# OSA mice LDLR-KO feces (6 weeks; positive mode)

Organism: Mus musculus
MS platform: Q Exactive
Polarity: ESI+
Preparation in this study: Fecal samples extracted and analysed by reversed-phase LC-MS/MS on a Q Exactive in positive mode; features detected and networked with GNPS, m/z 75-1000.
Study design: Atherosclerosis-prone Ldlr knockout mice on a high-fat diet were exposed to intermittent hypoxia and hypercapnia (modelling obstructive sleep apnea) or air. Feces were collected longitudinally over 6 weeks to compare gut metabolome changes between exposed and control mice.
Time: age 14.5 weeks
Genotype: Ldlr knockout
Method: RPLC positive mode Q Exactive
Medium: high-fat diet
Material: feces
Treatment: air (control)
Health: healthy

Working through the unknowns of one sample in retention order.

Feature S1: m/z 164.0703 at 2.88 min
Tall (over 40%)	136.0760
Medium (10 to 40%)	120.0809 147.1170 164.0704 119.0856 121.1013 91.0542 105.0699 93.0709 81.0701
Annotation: Ion formula probably C9H10NO2+. Confidence 0.74.
Peak formulas, by exact mass: 164.0704 C9H10NO2+ precursor | 136.0760 C8H10NO+ | 120.0809 C8H10N+ | 105.0699 C8H9+ | 93.0709 C7H9+ | 91.0542 C7H7+ | 81.0701 C6H9+

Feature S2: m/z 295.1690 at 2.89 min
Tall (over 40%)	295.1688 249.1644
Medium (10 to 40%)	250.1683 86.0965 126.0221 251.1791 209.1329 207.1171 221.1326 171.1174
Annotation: Losses from the precursor: CO2 to 251.1791, CH2O2 to 249.1644. Small ions: 171.1174 C13H15+, 86.0965 C5H12N+. Often a marker: 86.0965 (leucine or isoleucine immonium); isomers are possible.

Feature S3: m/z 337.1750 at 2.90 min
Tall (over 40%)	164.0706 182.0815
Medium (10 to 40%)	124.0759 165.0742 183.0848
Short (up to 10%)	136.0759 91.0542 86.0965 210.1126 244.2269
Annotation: Ion formula probably C17H25N2O5+. This ion alone may not settle the call. Confidence 0.66.
Peak formulas, by exact mass: 182.0815 C9H12NO3+ | 164.0706 C9H10NO2+ | 136.0759 C8H10NO+ | 124.0759 C7H10NO+ | 91.0542 C7H7+ | 86.0965 C5H12N+

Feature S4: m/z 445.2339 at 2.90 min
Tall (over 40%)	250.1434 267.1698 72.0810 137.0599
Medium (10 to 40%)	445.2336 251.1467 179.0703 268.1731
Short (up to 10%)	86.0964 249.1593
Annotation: [M+H]+ of C24H32N2O6; best candidate, uncertain: JBIR-94, COc1cc(CCC(=O)NCCCCNC(=O)CCc2ccc(O)c(OC)c2)ccc1O. Likely class: Phenols. Confidence 0.70.
Structure candidates for C24H32N2O6 [M+H]+, most likely first: JBIR-94, COc1cc(CCC(=O)NCCCCNC(=O)CCc2ccc(O)c(OC)c2)ccc1O, p=0.70 | other, p=0.30
Peak formulas, by exact mass: 445.2336 C24H33N2O6+ precursor | 267.1698 C14H23N2O3+ | 250.1434 C14H20NO3+ | 249.1593 C14H21N2O2+ | 179.0703 C10H11O3+ | 137.0599 C8H9O2+ | 86.0964 C5H12N+ | 72.0810 C4H10N+

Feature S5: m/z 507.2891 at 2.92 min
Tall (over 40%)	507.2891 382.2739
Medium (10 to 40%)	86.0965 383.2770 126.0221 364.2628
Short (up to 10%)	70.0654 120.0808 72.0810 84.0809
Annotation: Ranked ion formulas (unconfirmed): C27H43N2O5S+ (score 0.51, explains 97%); C23H43N2O10+ (score 0.14, explains 97%). Under C27H43N2O5S+: peaks explained: 382.2739 C25H36NO2+, 364.2628 C25H34NO+, 126.0221 C2H8NO3S+, 120.0808 C8H10N+, 86.0965 C5H12N+, 84.0809 C5H10N+, 72.0810 C4H10N+, 70.0654 C4H8N+.

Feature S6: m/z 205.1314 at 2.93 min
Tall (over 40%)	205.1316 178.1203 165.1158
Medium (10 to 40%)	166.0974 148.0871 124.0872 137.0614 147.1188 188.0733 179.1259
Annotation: Ion formula probably C10H18N2NaO+. This scan alone may not settle the call. Confidence 0.83.
Peak formulas, by exact mass: 205.1316 C10H18N2NaO+ precursor | 178.1203 C9H17NNaO+ | 165.1158 C10H15NO+•

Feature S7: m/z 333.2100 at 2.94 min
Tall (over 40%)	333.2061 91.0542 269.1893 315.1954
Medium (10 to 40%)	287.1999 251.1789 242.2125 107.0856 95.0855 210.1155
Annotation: Small ions: 107.0856 C8H11+, 95.0855 C7H11+, 91.0542 C7H7+. Often a marker: 91.0542 (benzyl or tropylium); isomers are possible.

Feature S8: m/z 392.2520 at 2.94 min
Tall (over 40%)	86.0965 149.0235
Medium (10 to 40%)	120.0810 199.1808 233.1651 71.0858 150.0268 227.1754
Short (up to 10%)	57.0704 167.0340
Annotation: Tentatively Leu-Ile-Phe, CCC(C)C(NC(=O)C(N)CC(C)C)C(=O)NC(Cc1ccccc1)C(=O)O or a related isomer (C21H33N3O4, [M+H]+). Confidence 0.52.
Peak formulas, by exact mass: 233.1651 C14H21N2O+ | 227.1754 C12H23N2O2+ | 199.1808 C11H23N2O+ | 167.0340 C8H7O4+ | 149.0235 C8H5O3+ | 120.0810 C8H10N+ | 86.0965 C5H12N+ | 71.0858 C5H11+ | 57.0704 C4H9+

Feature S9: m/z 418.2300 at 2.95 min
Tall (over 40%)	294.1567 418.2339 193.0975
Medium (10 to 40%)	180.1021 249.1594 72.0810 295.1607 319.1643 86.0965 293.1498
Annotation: Ion formula probably C20H33N3NaO5+. This ion alone may not settle the call. Confidence 0.61.
Peak formulas, by exact mass: 418.2339 C20H33N3NaO5+ precursor | 249.1594 C14H21N2O2+ | 180.1021 C10H14NO2+ | 86.0965 C5H12N+ | 72.0810 C4H10N+

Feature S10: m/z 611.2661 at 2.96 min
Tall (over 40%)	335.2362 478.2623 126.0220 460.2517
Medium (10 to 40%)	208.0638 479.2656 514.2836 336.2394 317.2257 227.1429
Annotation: Ion C26H47N2O10S2+, likely [M+NH4]+ of C26H43NO10S2; structure open. Likely class: Steroids and steroid derivatives. Confidence 0.84.
Peak formulas, by exact mass: 514.2836 C26H44NO7S+ | 478.2623 C22H40NO10+ | 460.2517 C22H38NO9+ | 227.1429 C16H19O+ | 208.0638 C7H14NO4S+ | 126.0220 C2H8NO3S+

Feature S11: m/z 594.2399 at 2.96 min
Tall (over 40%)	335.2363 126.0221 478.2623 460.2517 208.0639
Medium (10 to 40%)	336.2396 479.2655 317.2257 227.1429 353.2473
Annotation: Ion C26H44NO10S2+, likely [M+H]+ of C26H43NO10S2; structure open. Likely class: Steroids and steroid derivatives. Confidence 0.85.
Structure candidates for C26H43NO10S2 [M+H]+, most likely first: CC(CCC(=O)NCCS(=O)(=O)O)C1CCC2C3C(=O)CC4CC(OS(=O)(=O)O)CCC4(C)C3CC(O)C12C (in silico), p=0.04 | CC(CCC(=O)NCCS(=O)(=O)O)C1CCC2C3C(OS(=O)(=O)O)CC4CC(=O)CCC4(C)C3CC(O)C12C (in silico), p=0.03 | CC(CCC(=O)NCCS(=O)(=O)O)C1CCC2C3C(O)CC4CC(=O)CCC4(C)C3CC(OS(=O)(=O)O)C12C (in silico), p=0.03 | other, p=0.90
Peak formulas, by exact mass: 460.2517 C22H38NO9+ | 353.2473 C24H33O2+ | 335.2363 C24H31O+ | 317.2257 C24H29+ | 227.1429 C16H19O+ | 208.0639 C7H14NO4S+ | 126.0221 C2H8NO3S+

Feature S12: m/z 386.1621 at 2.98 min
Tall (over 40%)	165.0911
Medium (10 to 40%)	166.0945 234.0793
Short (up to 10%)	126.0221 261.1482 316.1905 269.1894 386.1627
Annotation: [M+H]+ of C18H27NO6S; best candidate, uncertain: alpha-CEHC taurine, Cc1c(C)c2c(c(C)c1O)CCC(C)(CCC(=O)NCCS(=O)(=O)O)O2. Likely class: Benzopyrans. Confidence 0.68.
Structure candidates for C18H27NO6S [M+H]+, most likely first: alpha-CEHC taurine, Cc1c(C)c2c(c(C)c1O)CCC(C)(CCC(=O)NCCS(=O)(=O)O)O2, p=0.68 | other, p=0.32
Peak formulas, by exact mass: 386.1627 C18H28NO6S+ precursor | 261.1482 C16H21O3+ | 234.0793 C9H16NO4S+ | 165.0911 C10H13O2+ | 126.0221 C2H8NO3S+

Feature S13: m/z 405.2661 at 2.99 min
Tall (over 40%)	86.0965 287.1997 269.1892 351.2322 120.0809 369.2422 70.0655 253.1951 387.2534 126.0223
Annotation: Small ions: 120.0809 C8H10N+, 86.0965 C5H12N+, 70.0655 C4H8N+. Often a marker: 120.0809 (phenylalanine immonium), 86.0965 (leucine or isoleucine immonium), 70.0655 (proline immonium); isomers are possible.

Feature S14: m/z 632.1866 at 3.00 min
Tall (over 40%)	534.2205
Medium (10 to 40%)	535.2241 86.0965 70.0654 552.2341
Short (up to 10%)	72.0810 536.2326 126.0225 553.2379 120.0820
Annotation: Small ions: 86.0965 C5H12N+, 72.0810 C4H10N+, 70.0654 C4H8N+. Often a marker: 86.0965 (leucine or isoleucine immonium), 70.0654 (proline immonium); isomers are possible.

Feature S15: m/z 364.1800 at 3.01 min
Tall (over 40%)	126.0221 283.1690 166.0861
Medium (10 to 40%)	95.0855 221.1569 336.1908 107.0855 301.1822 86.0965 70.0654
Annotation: Small ions: 107.0855 C8H11+, 95.0855 C7H11+, 86.0965 C5H12N+, 70.0654 C4H8N+. Often a marker: 86.0965 (leucine or isoleucine immonium), 70.0654 (proline immonium); isomers are possible.

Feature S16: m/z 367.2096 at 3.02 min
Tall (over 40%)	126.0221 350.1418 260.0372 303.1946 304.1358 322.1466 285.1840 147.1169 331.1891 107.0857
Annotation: Losses from the precursor: 2 H2O to 331.1891, CH2O2 + H2O to 303.1946. Small ions: 147.1169 C11H15+, 107.0857 C8H11+.

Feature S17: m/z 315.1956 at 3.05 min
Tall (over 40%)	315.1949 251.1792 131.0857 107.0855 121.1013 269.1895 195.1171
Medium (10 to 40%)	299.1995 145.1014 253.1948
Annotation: Losses from the precursor: CH2O2 to 269.1895, CH2O2 + H2O to 251.1792. Small ions: 145.1014 C11H13+, 131.0857 C10H11+, 121.1013 C9H13+, 107.0855 C8H11+.

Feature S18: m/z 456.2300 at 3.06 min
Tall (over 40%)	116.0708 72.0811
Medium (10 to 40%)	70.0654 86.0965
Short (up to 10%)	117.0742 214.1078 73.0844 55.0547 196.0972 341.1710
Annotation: Small ions: 116.0708 C5H10NO2+, 86.0965 C5H12N+, 72.0811 C4H10N+, 70.0654 C4H8N+. Often a marker: 70.0654 (proline immonium); isomers are possible.

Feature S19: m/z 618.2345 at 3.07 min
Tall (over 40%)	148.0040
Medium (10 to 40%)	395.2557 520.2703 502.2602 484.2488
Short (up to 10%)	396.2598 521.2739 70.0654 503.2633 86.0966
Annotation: Tentatively 3-Sulfocholyltaurine, CC(CCC(=O)NCCS(=O)(=O)O)C1CCC2C3C(O)CC4CC(OS(=O)(=O)O)CCC4(C)C3CC(O)C12C or a related isomer (C26H45NO10S2, [M+Na]+). Likely class: Steroids and steroid derivatives. Confidence 0.52.
Structure candidates for C26H45NO10S2 [M+Na]+, most likely first: 3-Sulfocholyltaurine, CC(CCC(=O)NCCS(=O)(=O)O)C1CCC2C3C(O)CC4CC(OS(=O)(=O)O)CCC4(C)C3CC(O)C12C, p=0.14 | CC(CCC(=O)NCCS(=O)(=O)O)C1CCC2C3C(OS(=O)(=O)O)CC4CC(O)CCC4(C)C3CC(O)C12C, p=0.09 | CC(CCC(=O)NCCS(=O)(=O)O)C1CCC2C3C(OS(=O)(=O)O)C(O)C4CC(O)CCC4(C)C3CCC12C, p=0.07 | other, p=0.70
Peak formulas, by exact mass: 520.2703 C26H43NNaO6S+ | 148.0040 C2H7NNaO3S+ | 86.0966 C5H12N+ | 70.0654 C4H8N+

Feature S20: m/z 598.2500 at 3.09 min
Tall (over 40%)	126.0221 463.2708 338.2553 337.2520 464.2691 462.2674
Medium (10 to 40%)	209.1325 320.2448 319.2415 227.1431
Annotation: Unknown.

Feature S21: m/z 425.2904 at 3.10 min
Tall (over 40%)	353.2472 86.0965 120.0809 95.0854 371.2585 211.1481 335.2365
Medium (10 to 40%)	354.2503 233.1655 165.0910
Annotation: Losses from the precursor: 3 H2O to 371.2585. Small ions: 120.0809 C8H10N+, 95.0854 C7H11+, 86.0965 C5H12N+. Often a marker: 120.0809 (phenylalanine immonium), 86.0965 (leucine or isoleucine immonium); isomers are possible.

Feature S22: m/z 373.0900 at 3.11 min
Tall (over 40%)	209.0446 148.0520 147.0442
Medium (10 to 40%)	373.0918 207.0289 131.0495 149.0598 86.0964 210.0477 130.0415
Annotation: Small ions: 86.0964 C5H12N+.

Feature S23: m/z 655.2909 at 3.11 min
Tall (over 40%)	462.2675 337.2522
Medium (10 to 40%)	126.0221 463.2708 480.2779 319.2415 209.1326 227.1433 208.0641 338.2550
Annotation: Ion C28H51N2O11S2+, likely [M+NH4]+ of C28H47NO11S2; structure open. Likely class: Steroids and steroid derivatives. Confidence 0.75.
Peak formulas, by exact mass: 227.1433 C16H19O+ | 208.0641 C7H14NO4S+ | 126.0221 C2H8NO3S+

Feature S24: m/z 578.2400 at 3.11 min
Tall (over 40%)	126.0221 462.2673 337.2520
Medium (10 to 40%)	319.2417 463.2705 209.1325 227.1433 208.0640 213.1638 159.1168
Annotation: Tentatively 3-Sulfocholyltaurine, CC(CCC(=O)NCCS(=O)(=O)O)C1CCC2C3C(O)CC4CC(OS(=O)(=O)O)CCC4(C)C3CC(O)C12C or a related isomer (C26H45NO10S2, [M+H-H2O]+). Likely class: Steroids and steroid derivatives. Confidence 0.52.
Structure candidates, most likely first: 3-Sulfocholyltaurine, CC(CCC(=O)NCCS(=O)(=O)O)C1CCC2C3C(O)CC4CC(OS(=O)(=O)O)CCC4(C)C3CC(O)C12C as [M+H-H2O]+, p=0.20 | CC(CCC(=O)NCCS(=O)(=O)O)C1CCC2C3C(OS(=O)(=O)O)CC4CC(O)CCC4(C)C3CC(O)C12C as [M+H-H2O]+, p=0.07 | CC(CCC(=O)NCCS(=O)(=O)O)C1CCC2C3C(O)C=C4CC(OS(=O)(=O)O)CCC4(C)C3CCC12C as [M+H]+, p=0.06 | other, p=0.67
Peak formulas, by exact mass: 462.2673 C22H40NO9+ | 337.2520 C24H33O+ | 319.2417 C24H31+ | 227.1433 C16H19O+ | 213.1638 C16H21+ | 209.1325 C16H17+ | 208.0640 C7H14NO4S+ | 159.1168 C12H15+ | 126.0221 C2H8NO3S+

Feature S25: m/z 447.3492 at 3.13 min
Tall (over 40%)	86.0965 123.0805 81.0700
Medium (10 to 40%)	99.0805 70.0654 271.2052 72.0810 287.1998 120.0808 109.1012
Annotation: Small ions: 120.0808 C8H10N+, 109.1012 C8H13+, 86.0965 C5H12N+, 81.0700 C6H9+, 72.0810 C4H10N+, 70.0654 C4H8N+. Often a marker: 120.0808 (phenylalanine immonium), 86.0965 (leucine or isoleucine immonium), 70.0654 (proline immonium); isomers are possible.

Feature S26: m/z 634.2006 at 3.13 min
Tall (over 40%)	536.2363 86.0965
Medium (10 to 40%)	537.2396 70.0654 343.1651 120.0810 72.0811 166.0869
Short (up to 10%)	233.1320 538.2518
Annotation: Small ions: 120.0810 C8H10N+, 86.0965 C5H12N+, 72.0811 C4H10N+, 70.0654 C4H8N+. Often a marker: 120.0810 (phenylalanine immonium), 86.0965 (leucine or isoleucine immonium), 70.0654 (proline immonium); isomers are possible.

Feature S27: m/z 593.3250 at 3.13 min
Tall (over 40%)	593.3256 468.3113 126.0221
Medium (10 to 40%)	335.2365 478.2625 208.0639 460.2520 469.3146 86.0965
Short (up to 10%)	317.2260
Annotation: Ranked ion formulas (unconfirmed): C31H49N2O7S+ (score 0.23, explains 100%). Small ions: 86.0965 C5H12N+. Often a marker: 86.0965 (leucine or isoleucine immonium); isomers are possible.

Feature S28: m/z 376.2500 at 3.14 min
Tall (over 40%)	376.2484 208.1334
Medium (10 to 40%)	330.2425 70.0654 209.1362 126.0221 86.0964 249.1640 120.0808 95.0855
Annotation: Ion formula probably C22H34NO4+. This scan alone may not settle the call. Confidence 0.74.
Peak formulas, by exact mass: 376.2484 C22H34NO4+ precursor | 330.2425 C21H32NO2+ | 249.1640 C19H21+ | 208.1334 C12H18NO2+ | 120.0808 C8H10N+ | 95.0855 C7H11+ | 86.0964 C5H12N+ | 70.0654 C4H8N+

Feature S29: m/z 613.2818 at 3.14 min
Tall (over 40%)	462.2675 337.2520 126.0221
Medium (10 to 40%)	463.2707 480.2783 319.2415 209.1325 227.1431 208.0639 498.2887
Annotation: Tentatively 3-Sulfocholyltaurine, CC(CCC(=O)NCCS(=O)(=O)O)C1CCC2C3C(O)CC4CC(OS(=O)(=O)O)CCC4(C)C3CC(O)C12C or a related isomer (C26H45NO10S2, [M+NH4]+). Likely class: Steroids and steroid derivatives. Confidence 0.52.
Structure candidates for C26H45NO10S2 [M+NH4]+, most likely first: 3-Sulfocholyltaurine, CC(CCC(=O)NCCS(=O)(=O)O)C1CCC2C3C(O)CC4CC(OS(=O)(=O)O)CCC4(C)C3CC(O)C12C, p=0.28 | CC(CCC(=O)NCCS(=O)(=O)O)C1CCC2C3C(OS(=O)(=O)O)CC4CC(O)CCC4(C)C3CC(O)C12C, p=0.14 | CC(CCC(=O)NCCS(=O)(=O)O)C1CCC2C3C(O)CC4CC(O)CCC4(C)C3CC(OS(=O)(=O)O)C12C (in silico), p=0.03 | other, p=0.55
Peak formulas, by exact mass: 498.2887 C23H48NO6S2+ | 462.2675 C22H40NO9+ | 227.1431 C16H19O+ | 208.0639 C7H14NO4S+ | 126.0221 C2H8NO3S+

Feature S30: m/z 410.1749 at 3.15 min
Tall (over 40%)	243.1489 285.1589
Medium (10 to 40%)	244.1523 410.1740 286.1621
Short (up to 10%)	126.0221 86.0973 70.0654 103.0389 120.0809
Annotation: Ion formula probably C19H28N3O5S+. Confidence 0.58.
Peak formulas, by exact mass: 410.1740 C19H28N3O5S+ precursor | 285.1589 C17H21N2O2+ | 243.1489 C15H19N2O+ | 126.0221 C2H8NO3S+ | 120.0809 C8H10N+ | 103.0389 C4H7O3+ | 86.0973 C5H12N+ | 70.0654 C4H8N+

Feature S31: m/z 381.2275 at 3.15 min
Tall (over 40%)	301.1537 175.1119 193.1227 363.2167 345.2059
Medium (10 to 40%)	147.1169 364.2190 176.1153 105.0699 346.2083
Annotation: Ion C21H33O6+, likely [M+H]+ of C21H32O6; structure open. Confidence 0.73.
Peak formulas, by exact mass: 363.2167 C21H31O5+ | 345.2059 C21H29O4+ | 193.1227 C12H17O2+ | 175.1119 C12H15O+ | 147.1169 C11H15+ | 105.0699 C8H9+

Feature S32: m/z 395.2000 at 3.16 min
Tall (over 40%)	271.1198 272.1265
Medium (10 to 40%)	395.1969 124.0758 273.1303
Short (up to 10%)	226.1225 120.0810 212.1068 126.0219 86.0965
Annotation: Ion formula probably C23H27N2O4+. Confidence 0.81.
Peak formulas, by exact mass: 395.1969 C23H27N2O4+ precursor | 272.1265 C16H18NO3+ | 271.1198 C16H17NO3+• | 226.1225 C15H16NO+ | 212.1068 C14H14NO+ | 124.0758 C7H10NO+ | 120.0810 C8H10N+ | 86.0965 C5H12N+

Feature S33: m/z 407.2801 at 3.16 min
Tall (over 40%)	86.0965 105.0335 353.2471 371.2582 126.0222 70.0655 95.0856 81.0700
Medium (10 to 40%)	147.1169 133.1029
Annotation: Ranked ion formulas (unconfirmed): C25H35N4O+ (score 0.45, explains 85%). Losses from the precursor: 2 H2O to 371.2582, 3 H2O to 353.2471. Small ions: 147.1169 C11H15+, 95.0856 C7H11+, 86.0965 C5H12N+, 81.0700 C6H9+, 70.0655 C4H8N+. Often a marker: 86.0965 (leucine or isoleucine immonium), 70.0655 (proline immonium); isomers are possible.

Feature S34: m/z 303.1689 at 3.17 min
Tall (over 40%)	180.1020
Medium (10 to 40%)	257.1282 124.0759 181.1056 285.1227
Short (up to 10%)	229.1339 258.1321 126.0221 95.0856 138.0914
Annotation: Ion formula probably C17H23N2O3+. This scan alone may not settle the call. Confidence 0.66.
Peak formulas, by exact mass: 257.1282 C15H17N2O2+ | 229.1339 C14H17N2O+ | 180.1020 C10H14NO2+ | 138.0914 C8H12NO+ | 124.0759 C7H10NO+ | 95.0856 C7H11+
